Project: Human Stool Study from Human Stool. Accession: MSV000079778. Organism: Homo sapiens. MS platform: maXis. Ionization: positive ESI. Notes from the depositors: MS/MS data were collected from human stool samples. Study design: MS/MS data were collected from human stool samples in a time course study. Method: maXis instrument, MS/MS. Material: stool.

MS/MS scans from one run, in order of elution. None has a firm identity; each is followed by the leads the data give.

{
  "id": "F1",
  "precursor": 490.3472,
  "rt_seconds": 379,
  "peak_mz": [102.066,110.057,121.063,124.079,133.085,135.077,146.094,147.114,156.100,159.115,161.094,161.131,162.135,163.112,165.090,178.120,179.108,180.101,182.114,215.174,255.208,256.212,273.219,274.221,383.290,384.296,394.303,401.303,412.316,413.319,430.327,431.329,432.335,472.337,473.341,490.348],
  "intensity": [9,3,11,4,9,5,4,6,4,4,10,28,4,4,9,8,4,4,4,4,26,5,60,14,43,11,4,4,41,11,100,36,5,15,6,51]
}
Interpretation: Losses from the precursor: H2O to 472.337, C2H4O2 to 430.327.

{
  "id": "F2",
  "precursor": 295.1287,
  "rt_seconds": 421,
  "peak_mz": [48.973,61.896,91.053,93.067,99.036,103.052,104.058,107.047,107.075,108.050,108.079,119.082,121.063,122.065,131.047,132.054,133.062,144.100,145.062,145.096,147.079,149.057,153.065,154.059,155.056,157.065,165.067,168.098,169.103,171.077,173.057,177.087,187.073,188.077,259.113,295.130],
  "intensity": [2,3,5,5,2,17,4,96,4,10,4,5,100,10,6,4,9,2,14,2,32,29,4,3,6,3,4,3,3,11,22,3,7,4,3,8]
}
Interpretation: Best ion formula, uncertain: C14H19N2O5+. (p = 0.65).
Peak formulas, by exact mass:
m/z 91.053 C7H7+
m/z 93.067 C2H9N2O2+
m/z 103.052 C3H7N2O2+
m/z 107.047 C2H7N2O3+
m/z 119.082 C4H11N2O2+
m/z 121.063 C3H9N2O3+
m/z 131.047 C4H7N2O3+
m/z 133.062 C4H9N2O3+
m/z 145.062 C5H9N2O3+
m/z 147.079 C10H11O+
m/z 149.057 C4H9N2O4+
m/z 171.077 C7H11N2O3+
m/z 173.057 C6H9N2O4+
m/z 187.073 C7H11N2O4+
m/z 295.130 precursor

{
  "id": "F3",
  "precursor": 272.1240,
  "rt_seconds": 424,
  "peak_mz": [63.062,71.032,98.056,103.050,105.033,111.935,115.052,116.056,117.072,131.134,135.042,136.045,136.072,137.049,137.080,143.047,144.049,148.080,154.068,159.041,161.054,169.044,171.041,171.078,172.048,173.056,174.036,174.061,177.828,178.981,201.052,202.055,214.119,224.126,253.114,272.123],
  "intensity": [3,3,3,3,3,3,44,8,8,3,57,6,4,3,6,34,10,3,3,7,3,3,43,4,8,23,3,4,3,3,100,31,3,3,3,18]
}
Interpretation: Ranked ion formulas (unconfirmed): C11H18N3O5+, score 0.76. If right, neutral C11H17N3O5, [M+H]+. Under C11H18N3O5+: main product ions: 201.052 C7H9N2O5+, 173.056 C6H9N2O4+, 171.078 C7H11N2O3+, 171.041 C6H7N2O4+, 159.041 C5H7N2O4+, 143.047 C5H7N2O3+, 136.072 C3H10N3O3+, 117.072 C9H9+, 115.052 C4H7N2O2+.

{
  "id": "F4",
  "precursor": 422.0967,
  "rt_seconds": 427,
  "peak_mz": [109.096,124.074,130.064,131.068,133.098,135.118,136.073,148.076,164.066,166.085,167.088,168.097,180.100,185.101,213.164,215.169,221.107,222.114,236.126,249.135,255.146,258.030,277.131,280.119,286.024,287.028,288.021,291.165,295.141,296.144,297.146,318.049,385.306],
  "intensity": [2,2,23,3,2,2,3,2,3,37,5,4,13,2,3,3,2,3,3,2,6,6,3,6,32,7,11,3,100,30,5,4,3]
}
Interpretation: Best ion formula, uncertain: C20H21ClNO7+.

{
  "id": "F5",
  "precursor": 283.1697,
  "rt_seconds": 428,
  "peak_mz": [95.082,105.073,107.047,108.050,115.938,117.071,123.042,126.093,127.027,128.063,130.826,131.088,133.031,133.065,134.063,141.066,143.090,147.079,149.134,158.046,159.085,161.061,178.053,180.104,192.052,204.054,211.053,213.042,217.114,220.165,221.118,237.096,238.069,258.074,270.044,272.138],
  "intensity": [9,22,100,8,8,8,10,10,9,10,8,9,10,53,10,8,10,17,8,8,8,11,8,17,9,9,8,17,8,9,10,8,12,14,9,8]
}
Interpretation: The ion is C19H23O2+. Much of the strong signal is not assigned to this ion.

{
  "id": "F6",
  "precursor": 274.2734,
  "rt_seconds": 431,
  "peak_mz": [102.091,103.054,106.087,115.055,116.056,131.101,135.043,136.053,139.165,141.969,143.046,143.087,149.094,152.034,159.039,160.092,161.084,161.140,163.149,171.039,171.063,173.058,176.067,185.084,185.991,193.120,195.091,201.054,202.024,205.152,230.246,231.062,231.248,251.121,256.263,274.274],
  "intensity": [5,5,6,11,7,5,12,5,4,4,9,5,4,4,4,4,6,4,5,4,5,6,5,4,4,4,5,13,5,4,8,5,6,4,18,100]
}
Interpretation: Best ion formula, uncertain: C16H36NO2+.

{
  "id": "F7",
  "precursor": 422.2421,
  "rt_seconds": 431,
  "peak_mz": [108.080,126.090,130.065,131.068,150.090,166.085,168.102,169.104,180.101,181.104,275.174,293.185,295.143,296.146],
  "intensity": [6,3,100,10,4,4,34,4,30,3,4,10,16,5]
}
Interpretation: Likely formula C25H31N3O3 ([M+H]+, ion C25H32N3O3+). (p = 0.90).
Peak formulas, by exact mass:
m/z 108.080 C7H10N+
m/z 130.065 C9H8N+
m/z 166.085 C9H12NO2+
m/z 168.102 C9H14NO2+
m/z 180.101 C10H14NO2+
m/z 293.185 C16H25N2O3+
m/z 295.143 C18H19N2O2+

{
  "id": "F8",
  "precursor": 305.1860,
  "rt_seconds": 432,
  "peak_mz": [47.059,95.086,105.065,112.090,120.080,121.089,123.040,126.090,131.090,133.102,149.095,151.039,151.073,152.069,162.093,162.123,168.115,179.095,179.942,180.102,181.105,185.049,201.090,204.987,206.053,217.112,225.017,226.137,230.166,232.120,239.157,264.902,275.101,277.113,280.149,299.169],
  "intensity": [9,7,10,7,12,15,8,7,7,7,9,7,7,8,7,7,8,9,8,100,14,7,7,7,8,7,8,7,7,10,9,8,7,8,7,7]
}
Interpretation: Ranked ion formulas (unconfirmed): C17H25N2O3+, score 0.40.

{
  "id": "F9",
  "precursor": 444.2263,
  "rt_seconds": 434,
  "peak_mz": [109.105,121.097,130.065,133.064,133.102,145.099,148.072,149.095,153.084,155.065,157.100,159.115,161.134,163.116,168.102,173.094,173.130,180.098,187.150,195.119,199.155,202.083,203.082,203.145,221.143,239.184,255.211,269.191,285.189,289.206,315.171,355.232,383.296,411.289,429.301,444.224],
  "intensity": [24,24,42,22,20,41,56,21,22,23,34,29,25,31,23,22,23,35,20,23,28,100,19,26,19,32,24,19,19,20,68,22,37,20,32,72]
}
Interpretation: Likely formula C25H31N3O3 ([M+Na]+, ion C25H31N3NaO3+). Another ion of the same compound would help confirm this. (p = 0.80).
Peak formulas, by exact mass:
m/z 130.065 C9H8N+
m/z 133.102 C10H13+
m/z 161.134 C12H17+
m/z 180.098 C8H15NNaO2+
m/z 187.150 C14H19+
m/z 195.119 C15H15+
m/z 202.083 C10H13NNaO2+
m/z 203.145 C14H19O+
m/z 444.224 precursor

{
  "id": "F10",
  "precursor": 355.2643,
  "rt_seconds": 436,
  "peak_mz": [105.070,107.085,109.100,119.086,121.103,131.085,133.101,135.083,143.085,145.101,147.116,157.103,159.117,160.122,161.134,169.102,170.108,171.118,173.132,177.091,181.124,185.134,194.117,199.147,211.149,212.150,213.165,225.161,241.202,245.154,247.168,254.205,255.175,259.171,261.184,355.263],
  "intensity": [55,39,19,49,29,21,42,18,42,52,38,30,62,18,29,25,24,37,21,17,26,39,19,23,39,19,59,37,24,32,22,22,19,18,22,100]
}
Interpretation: Likely formula C24H38O4 ([M+H-2H2O]+, ion C24H35O2+). Likely class: Steroids and steroid derivatives. (p = 0.84).
Peak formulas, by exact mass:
m/z 105.070 C8H9+
m/z 107.085 C8H11+
m/z 109.100 C8H13+
m/z 119.086 C9H11+
m/z 121.103 C9H13+
m/z 131.085 C10H11+
m/z 133.101 C10H13+
m/z 143.085 C11H11+
m/z 145.101 C11H13+
m/z 147.116 C11H15+
m/z 157.103 C12H13+
m/z 159.117 C12H15+
m/z 161.134 C12H17+
m/z 169.102 C13H13+
m/z 171.118 C13H15+
m/z 173.132 C13H17+
m/z 177.091 C11H13O2+
m/z 181.124 C11H17O2+
m/z 185.134 C14H17+
m/z 199.147 C15H19+
m/z 211.149 C16H19+
m/z 213.165 C16H21+
m/z 245.154 C16H21O2+
m/z 247.168 C16H23O2+
m/z 255.175 C18H23O+
m/z 259.171 C17H23O2+
m/z 261.184 C17H25O2+
m/z 355.263 precursor
Candidates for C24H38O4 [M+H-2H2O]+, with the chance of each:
Apocholic acid, CC(CCC(=O)O)C1CCC2=C3CCC4CC(O)CCC4(C)C3CC(O)C21C: 0.30
CC(CCC(=O)O)C1CCC2C3C(O)CC4CCC=CC4(C)C3CC(O)C12C: 0.16
3a,7k-chenodeoxy-cholic-acid, CC(CCC(=O)O)C1CCC2C3C(=O)CC4CC(O)CCC4(C)C3CCC12C: 0.04
not listed: 0.50

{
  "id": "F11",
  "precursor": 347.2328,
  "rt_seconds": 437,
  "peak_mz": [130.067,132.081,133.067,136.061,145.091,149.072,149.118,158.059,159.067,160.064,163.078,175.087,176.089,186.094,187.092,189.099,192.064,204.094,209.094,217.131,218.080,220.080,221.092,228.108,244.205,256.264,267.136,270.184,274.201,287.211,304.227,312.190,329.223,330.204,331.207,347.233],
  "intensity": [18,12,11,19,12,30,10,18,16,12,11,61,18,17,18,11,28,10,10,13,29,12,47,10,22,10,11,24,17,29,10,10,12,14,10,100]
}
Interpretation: Likely formula C20H30N2O3 ([M+H]+, ion C20H31N2O3+). (p = 0.83).
Peak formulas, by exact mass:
m/z 130.067 C9H8N+
m/z 132.081 C9H10N+
m/z 149.072 C8H9N2O+
m/z 149.118 C7H17O3+
m/z 158.059 C10H8NO+
m/z 175.087 C10H11N2O+
m/z 186.094 C12H12NO+
m/z 192.064 C10H10NO3+
m/z 209.094 C10H13N2O3+
m/z 218.080 C12H12NO3+
m/z 221.092 C11H13N2O3+
m/z 244.205 C17H26N+
m/z 270.184 C18H24NO+
m/z 287.211 C18H27N2O+
m/z 304.227 C19H30NO2+
m/z 329.223 C20H29N2O2+
m/z 330.204 C20H28NO3+
m/z 347.233 precursor

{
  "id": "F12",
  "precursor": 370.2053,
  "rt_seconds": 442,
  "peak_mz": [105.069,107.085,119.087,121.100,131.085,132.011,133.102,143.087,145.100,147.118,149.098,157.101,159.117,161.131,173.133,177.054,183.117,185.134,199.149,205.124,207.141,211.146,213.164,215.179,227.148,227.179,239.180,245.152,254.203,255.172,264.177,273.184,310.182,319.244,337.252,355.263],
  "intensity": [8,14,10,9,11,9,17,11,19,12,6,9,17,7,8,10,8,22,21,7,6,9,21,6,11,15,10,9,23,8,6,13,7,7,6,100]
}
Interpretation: Best ion formula, uncertain: C19H32NO4S+. This scan alone may not settle the call. (p = 0.58).
Peak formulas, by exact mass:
m/z 105.069 C8H9+
m/z 107.085 C8H11+
m/z 119.087 C9H11+
m/z 121.100 C9H13+
m/z 131.085 C10H11+
m/z 132.011 C4H6NO2S+
m/z 133.102 C10H13+
m/z 143.087 C11H11+
m/z 145.100 C11H13+
m/z 147.118 C11H15+
m/z 157.101 C12H13+
m/z 159.117 C12H15+
m/z 161.131 C12H17+
m/z 173.133 C13H17+
m/z 177.054 C10H9O3+
m/z 183.117 C14H15+
m/z 199.149 C15H19+
m/z 207.141 C10H23O2S+
m/z 211.146 C16H19+
m/z 213.164 C16H21+
m/z 215.179 C16H23+
m/z 227.148 C13H23OS+
m/z 227.179 C17H23+
m/z 239.180 C18H23+
m/z 245.152 C16H21O2+
m/z 273.184 C18H25O2+
m/z 310.182 C17H28NO2S+

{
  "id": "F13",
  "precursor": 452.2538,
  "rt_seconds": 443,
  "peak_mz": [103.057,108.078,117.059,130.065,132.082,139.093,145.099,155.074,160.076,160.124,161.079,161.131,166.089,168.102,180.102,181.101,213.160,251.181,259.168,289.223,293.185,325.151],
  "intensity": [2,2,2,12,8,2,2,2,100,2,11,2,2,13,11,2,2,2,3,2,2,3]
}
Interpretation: Best ion formula, uncertain: C26H34N3O4+. This scan alone may not settle the call. (p = 0.80).
Peak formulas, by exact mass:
m/z 130.065 C9H8N+
m/z 132.082 C9H10N+
m/z 160.076 C10H10NO+
m/z 168.102 C9H14NO2+
m/z 180.102 C10H14NO2+

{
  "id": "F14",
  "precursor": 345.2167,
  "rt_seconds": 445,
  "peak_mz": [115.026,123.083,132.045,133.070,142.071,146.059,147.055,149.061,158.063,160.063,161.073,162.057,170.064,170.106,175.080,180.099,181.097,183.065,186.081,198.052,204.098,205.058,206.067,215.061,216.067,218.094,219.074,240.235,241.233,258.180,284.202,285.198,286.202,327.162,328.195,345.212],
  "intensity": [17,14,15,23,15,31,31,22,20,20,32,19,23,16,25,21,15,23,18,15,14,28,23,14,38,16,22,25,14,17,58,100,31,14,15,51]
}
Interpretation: Losses from the precursor: C2H4O2 to 285.198. Small ions: 123.083 C8H11O+.

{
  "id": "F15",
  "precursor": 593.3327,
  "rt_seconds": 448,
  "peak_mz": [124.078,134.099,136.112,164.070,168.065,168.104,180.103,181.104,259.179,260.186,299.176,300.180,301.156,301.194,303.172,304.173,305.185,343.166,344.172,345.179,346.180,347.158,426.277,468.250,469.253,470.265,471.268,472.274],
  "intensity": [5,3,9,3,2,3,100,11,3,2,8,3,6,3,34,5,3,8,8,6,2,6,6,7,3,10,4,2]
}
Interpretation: Tentatively Urobilinogen, CCC1=C(C)C(Cc2[nH]c(Cc3[nH]c(CC4NC(=O)C(C)=C4CC)c(C)c3CCC(=O)O)c(CCC(=O)O)c2C)NC1=O (C33H44N4O6, [M+H]+). (p = 0.55).
Peak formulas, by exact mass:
m/z 124.078 C7H10NO+
m/z 136.112 C9H14N+
m/z 180.103 C10H14NO2+
m/z 299.176 C18H23N2O2+
m/z 347.158 C18H23N2O5+
Candidates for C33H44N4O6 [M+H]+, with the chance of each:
Urobilinogen, CCC1=C(C)C(Cc2[nH]c(Cc3[nH]c(CC4NC(=O)C(C)=C4CC)c(C)c3CCC(=O)O)c(CCC(=O)O)c2C)NC1=O: 0.55
CCC1=C(C)C(Cc2[nH]c(Cc3[nH]c(CC4NC(=O)C(CC)=C4C)c(C)c3CCC(=O)O)c(CCC(=O)O)c2C)NC1=O: 0.05
not listed: 0.40

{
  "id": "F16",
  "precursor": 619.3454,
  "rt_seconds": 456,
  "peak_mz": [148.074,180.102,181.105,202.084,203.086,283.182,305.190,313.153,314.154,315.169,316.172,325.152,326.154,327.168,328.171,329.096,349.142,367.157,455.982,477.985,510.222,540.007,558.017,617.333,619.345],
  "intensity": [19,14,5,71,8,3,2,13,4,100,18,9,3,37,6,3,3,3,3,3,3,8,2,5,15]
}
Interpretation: Likely Stercobilinogen, CCC1C(=O)NC(Cc2[nH]c(Cc3[nH]c(CC4NC(=O)C(C)C4CC)c(C)c3CCC(=O)O)c(CCC(=O)O)c2C)C1C (C33H48N4O6, [M+Na]+). (p = 0.74).
Peak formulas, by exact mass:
m/z 180.102 C10H14NO2+
m/z 619.345 precursor
Candidates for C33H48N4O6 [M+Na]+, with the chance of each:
Stercobilinogen, CCC1C(=O)NC(Cc2[nH]c(Cc3[nH]c(CC4NC(=O)C(C)C4CC)c(C)c3CCC(=O)O)c(CCC(=O)O)c2C)C1C: 0.74
not listed: 0.26
